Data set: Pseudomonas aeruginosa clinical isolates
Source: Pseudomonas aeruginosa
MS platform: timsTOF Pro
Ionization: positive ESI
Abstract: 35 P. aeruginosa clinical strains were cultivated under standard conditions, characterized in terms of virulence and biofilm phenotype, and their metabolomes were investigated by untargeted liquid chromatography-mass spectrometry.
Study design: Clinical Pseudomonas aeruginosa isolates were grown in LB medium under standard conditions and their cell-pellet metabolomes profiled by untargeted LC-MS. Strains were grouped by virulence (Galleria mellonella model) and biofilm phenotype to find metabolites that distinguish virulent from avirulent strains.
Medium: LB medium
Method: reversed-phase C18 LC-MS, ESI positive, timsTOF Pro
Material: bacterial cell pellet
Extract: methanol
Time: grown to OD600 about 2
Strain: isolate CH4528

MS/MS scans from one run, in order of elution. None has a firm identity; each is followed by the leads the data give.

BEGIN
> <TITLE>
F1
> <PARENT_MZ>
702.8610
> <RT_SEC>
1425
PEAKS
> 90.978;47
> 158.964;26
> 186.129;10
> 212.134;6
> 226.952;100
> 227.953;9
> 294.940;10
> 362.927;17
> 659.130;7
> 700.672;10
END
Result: Likely salt cluster ion: C7H14O21P2Na9+. This scan alone may not settle the call.

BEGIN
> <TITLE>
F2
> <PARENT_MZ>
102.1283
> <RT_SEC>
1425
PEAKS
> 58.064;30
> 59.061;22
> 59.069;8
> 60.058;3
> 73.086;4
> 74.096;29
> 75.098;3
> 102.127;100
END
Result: Tentatively Triethylamine, CCN(CC)CC (C6H15N, [M+H]+). Likely class: Organonitrogen compounds. This scan alone may not settle the call.
Peaks: m/z 58.064 C3H8N+ (loss of C3H8); m/z 74.096 C4H12N+ (loss of C2H4); m/z 102.127 precursor
Chance of each structure for C6H15N [M+H]+: Triethylamine, CCN(CC)CC: 0.62; hexylamine, CCCCCCN: 0.12; other: 0.26

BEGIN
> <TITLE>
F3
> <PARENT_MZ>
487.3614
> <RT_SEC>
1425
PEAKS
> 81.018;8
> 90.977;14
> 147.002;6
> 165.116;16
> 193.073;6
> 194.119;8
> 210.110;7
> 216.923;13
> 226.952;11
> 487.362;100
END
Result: No formula scored well. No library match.

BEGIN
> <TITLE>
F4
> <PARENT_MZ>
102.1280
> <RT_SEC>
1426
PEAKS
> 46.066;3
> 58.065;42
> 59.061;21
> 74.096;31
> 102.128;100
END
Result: [M+H]+ of C6H15N, probably Triethylamine, CCN(CC)CC. Likely class: Organonitrogen compounds.
Peaks: m/z 46.066 C2H8N+ (loss of C4H8); m/z 58.065 C3H8N+ (loss of C3H8); m/z 74.096 C4H12N+ (loss of C2H4); m/z 102.128 precursor
Chance of each structure for C6H15N [M+H]+: Triethylamine, CCN(CC)CC: 0.74; other: 0.26

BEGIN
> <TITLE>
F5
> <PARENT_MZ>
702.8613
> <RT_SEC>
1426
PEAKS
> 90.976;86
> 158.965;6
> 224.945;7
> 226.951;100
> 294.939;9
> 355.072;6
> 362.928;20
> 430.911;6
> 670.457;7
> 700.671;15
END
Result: Likely salt cluster ion: C7H14O21P2Na9+. This scan alone may not settle the call.

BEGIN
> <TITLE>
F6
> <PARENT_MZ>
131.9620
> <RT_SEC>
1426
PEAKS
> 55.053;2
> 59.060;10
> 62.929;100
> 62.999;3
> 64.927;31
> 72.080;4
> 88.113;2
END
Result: Reads as inorganic or metal-containing ion.

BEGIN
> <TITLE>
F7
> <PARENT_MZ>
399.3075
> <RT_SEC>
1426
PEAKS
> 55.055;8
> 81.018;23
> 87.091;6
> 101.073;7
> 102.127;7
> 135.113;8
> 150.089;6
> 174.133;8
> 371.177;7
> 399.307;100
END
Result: Low-mass fragments fit 135.113 C5H15N2O2+, 55.055 C4H7+. No formula scored well. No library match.

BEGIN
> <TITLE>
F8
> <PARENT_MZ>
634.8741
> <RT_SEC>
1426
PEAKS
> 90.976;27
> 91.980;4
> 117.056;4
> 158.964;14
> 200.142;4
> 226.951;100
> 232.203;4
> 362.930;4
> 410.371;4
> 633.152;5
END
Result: Reads as inorganic or metal-containing ion.

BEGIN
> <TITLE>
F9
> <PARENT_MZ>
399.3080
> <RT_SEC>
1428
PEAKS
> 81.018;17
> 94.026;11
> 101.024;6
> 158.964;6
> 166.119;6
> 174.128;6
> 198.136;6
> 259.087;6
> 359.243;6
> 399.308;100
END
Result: Low-mass fragments fit 174.128 C12H16N+, 101.024 C4H5O3+. No formula scored well. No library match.

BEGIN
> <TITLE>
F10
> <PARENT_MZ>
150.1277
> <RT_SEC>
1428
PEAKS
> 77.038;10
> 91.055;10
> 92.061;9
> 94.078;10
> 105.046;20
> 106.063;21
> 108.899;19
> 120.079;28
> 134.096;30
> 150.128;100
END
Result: The ion is C10H16N+. This scan alone may not settle the call.

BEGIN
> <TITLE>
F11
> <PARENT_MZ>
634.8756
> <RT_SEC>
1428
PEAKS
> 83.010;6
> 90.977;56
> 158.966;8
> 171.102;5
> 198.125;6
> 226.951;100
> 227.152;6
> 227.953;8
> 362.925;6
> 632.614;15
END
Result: Reads as inorganic or metal-containing ion. This scan alone may not settle the call.

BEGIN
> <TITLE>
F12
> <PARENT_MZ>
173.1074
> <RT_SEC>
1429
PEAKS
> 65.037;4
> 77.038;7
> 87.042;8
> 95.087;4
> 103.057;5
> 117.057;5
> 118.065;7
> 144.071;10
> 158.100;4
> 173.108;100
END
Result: The ion is C11H13N2+. This scan alone may not settle the call.

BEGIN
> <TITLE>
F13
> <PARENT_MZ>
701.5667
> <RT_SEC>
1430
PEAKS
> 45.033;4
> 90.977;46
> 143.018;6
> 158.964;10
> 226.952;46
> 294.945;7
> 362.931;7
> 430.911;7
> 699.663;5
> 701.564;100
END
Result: Low-mass fragments fit 45.033 C2H5O+. No formula scored well. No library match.

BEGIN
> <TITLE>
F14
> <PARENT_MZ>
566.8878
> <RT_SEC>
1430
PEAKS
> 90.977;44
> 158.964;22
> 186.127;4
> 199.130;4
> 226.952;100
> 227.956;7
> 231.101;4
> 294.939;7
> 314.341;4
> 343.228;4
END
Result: Reads as inorganic or metal-containing ion.

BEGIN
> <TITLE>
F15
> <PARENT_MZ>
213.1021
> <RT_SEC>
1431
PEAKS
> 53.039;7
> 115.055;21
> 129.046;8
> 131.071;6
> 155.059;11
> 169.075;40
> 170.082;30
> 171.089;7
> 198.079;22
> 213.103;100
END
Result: The ion is C13H13N2O+.

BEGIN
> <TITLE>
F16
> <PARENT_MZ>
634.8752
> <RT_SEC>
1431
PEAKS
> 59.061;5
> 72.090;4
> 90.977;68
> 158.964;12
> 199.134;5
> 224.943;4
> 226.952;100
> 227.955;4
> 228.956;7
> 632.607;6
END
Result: Reads as inorganic or metal-containing ion.

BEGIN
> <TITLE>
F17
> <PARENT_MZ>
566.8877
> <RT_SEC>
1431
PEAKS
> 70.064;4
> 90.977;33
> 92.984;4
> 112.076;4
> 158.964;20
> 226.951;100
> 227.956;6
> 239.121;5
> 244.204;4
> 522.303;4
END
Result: Reads as inorganic or metal-containing ion.

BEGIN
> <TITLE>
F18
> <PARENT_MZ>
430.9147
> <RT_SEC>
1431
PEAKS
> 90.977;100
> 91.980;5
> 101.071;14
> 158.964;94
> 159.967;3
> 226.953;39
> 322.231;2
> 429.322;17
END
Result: Likely salt cluster ion: C6H6O12Na7+.

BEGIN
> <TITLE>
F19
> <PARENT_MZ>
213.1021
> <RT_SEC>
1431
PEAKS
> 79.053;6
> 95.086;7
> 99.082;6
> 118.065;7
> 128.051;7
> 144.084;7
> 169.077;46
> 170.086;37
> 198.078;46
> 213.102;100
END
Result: Ion C13H13N2O+, likely [M+H]+ of C13H12N2O; structure open. This scan alone may not settle the call.
Peaks: m/z 118.065 C8H8N+ (loss of C5H5NO); m/z 128.051 C9H6N+ (loss of C4H7NO); m/z 169.077 C11H9N2+ (loss of C2H4O); m/z 198.078 C12H10N2O+•; m/z 213.102 precursor
Chance of each structure for C13H12N2O [M+H]+: Harmine, COc1ccc2c(c1)[nH]c1c(C)nccc12: 0.32; 6-Methoxyharman, COc1ccc2[nH]c3c(C)nccc3c2c1: 0.14; 7-methoxy-1-methyl-2H-pyrido[3,4-b]indole, COc1ccc2c3cc[nH]c(C)c-3nc2c1: 0.04; other: 0.50

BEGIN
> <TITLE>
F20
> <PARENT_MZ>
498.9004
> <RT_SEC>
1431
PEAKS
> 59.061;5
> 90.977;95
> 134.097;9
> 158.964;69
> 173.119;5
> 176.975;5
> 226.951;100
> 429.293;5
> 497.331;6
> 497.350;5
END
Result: Likely salt cluster ion: C7H3O10F6Na6+.

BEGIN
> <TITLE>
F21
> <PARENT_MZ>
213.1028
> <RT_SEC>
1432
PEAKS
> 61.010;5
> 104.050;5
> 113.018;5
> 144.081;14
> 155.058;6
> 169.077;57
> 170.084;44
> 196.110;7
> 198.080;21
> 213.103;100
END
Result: The ion is C13H13N2O+. This scan alone may not settle the call.
Peaks: m/z 104.050 C7H6N+; m/z 144.081 C10H10N+ (loss of C3H3NO); m/z 170.084 C11H10N2+•; m/z 198.080 C12H10N2O+•; m/z 213.103 precursor

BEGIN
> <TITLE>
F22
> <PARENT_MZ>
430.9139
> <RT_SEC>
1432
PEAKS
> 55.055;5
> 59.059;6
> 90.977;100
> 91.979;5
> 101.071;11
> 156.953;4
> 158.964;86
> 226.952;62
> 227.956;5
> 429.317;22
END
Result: Likely salt cluster ion: C6H6O12Na7+.

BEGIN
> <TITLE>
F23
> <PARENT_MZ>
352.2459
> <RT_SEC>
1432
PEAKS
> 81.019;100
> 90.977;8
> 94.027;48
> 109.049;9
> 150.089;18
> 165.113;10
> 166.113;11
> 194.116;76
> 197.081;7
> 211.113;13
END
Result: Ion C18H35NNaO4+, likely [M+Na]+ of C18H35NO4; structure open. This scan alone may not settle the call.
Peaks: m/z 81.019 CH5O4+; m/z 94.027 C3H5NNaO+; m/z 109.049 C3H9O4+; m/z 150.089 C7H13NNaO+; m/z 165.113 C7H17O4+; m/z 194.116 C9H17NNaO2+
Chance of each structure for C18H35NO4 [M+Na]+: CCCCCCCCC1OOC(CCCCCCCC(N)=O)O1 (in silico): 0.11; other: 0.89

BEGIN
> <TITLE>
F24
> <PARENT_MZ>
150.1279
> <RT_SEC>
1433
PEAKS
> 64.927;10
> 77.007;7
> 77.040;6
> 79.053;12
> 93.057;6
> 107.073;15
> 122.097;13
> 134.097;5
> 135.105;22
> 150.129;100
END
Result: The ion is C10H16N+. This scan alone may not settle the call.
Peaks: m/z 79.053 C6H7+ (loss of C4H9N); m/z 93.057 C6H7N+•; m/z 107.073 C7H9N+•; m/z 122.097 C8H12N+ (loss of C2H4); m/z 134.097 C9H12N+ (loss of CH4); m/z 135.105 C9H13N+•; m/z 150.129 precursor

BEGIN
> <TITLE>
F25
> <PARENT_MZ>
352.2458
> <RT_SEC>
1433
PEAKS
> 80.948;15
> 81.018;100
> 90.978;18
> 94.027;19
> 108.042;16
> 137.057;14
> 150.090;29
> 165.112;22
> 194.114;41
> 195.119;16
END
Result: Ion C18H35NNaO4+, likely [M+Na]+ of C18H35NO4; structure open. This scan alone may not settle the call.
Peaks: m/z 81.018 CH5O4+; m/z 94.027 C3H5NNaO+; m/z 108.042 C4H7NNaO+; m/z 137.057 C6H10NaO2+; m/z 150.090 C7H13NNaO+; m/z 165.112 C7H17O4+
Chance of each structure for C18H35NO4 [M+Na]+: CCCCCCCCC1OOC(CCCCCCCC(N)=O)O1 (in silico): 0.11; other: 0.89

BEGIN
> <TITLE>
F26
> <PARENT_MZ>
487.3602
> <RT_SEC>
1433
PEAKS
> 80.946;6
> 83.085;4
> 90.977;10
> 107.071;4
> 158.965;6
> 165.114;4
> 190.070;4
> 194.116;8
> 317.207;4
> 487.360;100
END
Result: Low-mass fragments fit 165.114 C8H13N4+, 107.071 C4H11O3+, 83.085 C6H11+. No formula scored well. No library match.

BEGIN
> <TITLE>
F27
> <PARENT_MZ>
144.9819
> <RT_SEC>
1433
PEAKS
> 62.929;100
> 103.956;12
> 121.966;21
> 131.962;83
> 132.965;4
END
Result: Reads as inorganic or metal-containing ion.

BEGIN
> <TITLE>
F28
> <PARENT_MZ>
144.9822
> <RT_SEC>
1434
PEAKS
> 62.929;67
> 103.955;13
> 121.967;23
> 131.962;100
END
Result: Reads as inorganic or metal-containing ion.

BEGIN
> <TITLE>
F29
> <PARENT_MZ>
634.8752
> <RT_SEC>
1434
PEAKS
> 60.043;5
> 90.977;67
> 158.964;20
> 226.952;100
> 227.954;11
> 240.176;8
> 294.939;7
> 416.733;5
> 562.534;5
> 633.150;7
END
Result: Reads as inorganic or metal-containing ion.

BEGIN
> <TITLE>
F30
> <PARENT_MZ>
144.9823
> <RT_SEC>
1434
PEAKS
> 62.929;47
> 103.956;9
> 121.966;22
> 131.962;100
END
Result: Reads as inorganic or metal-containing ion.

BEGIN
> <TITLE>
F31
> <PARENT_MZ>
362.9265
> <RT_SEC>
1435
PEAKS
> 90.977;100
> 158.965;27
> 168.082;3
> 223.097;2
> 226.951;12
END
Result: Reads as inorganic or metal-containing ion.

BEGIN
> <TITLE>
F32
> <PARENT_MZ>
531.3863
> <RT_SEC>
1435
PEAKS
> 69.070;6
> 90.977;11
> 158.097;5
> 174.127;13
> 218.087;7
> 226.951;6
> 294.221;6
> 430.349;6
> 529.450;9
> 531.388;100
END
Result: Low-mass fragments fit 174.127 C12H16N+, 158.097 C11H12N+, 69.070 C5H9+. No formula scored well. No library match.

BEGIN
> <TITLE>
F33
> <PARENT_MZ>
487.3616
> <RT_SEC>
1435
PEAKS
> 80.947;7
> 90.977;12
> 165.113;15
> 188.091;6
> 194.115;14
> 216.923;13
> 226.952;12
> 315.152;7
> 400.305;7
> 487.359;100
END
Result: No formula scored well. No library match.

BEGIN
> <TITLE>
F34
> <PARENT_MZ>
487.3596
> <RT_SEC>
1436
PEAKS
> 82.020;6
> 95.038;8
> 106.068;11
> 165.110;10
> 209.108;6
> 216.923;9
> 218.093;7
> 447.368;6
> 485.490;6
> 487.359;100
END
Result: No formula scored well. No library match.
